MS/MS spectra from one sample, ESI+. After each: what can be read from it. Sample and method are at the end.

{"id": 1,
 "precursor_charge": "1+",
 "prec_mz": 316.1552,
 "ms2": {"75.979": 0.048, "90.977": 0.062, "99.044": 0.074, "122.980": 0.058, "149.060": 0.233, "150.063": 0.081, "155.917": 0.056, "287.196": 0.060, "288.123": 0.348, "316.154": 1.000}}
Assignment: Neutral losses: C2H4 to 288.123. Formula candidates: C18H22NO4+, score 0.78. Under C18H22NO4+: main product ions: 288.123 C16H18NO4+, 149.060 C9H9O2+, 99.044 C5H7O2+. Retention 3.0 min.

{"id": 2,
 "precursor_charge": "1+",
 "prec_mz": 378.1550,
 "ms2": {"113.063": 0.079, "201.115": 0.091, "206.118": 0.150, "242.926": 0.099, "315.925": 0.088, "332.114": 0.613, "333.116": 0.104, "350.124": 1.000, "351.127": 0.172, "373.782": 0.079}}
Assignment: Ion formula probably C19H24NO7+. Retention 3.1 min.
Assigned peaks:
  350.124 C17H20NO7+ (C2H4 lost)
  332.114 C17H18NO6+ (C2H6O lost)
  206.118 C12H16NO2+ (C7H8O5 lost)

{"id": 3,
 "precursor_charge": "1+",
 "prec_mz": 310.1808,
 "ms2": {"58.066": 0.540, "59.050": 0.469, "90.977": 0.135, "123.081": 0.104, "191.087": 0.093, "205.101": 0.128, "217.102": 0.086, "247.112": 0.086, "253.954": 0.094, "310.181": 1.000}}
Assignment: Ion formula probably C20H24NO2+. Retention 3.1 min.
Assigned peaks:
  310.181 C20H24NO2+ precursor
  247.112 C18H15O+ (C2H9NO lost)
  217.102 C17H13+ (C3H11NO2 lost)
  205.101 C16H13+ (C4H11NO2 lost)
  191.087 C15H11+ (C5H13NO2 lost)
  123.081 C8H11O+ (C12H13NO lost)
  59.050 C3H7O+
  58.066 C3H8N+

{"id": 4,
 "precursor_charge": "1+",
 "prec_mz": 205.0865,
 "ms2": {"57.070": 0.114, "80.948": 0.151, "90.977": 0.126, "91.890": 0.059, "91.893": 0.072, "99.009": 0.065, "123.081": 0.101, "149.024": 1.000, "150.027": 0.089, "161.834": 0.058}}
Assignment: Composition C12H13O3+; not identified further. This scan alone may not settle the call. Retention 5.8 min.
Assigned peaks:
  149.024 C8H5O3+ (C4H8 lost)
  123.081 C8H11O+ (C4H2O2 lost)
  57.070 C4H9+ (C8H4O3 lost)

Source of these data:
Acquired on: Q Exactive
Study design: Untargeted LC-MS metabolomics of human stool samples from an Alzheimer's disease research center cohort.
Run type: pooled QC
Study: U19 Stanford ADRC Samples
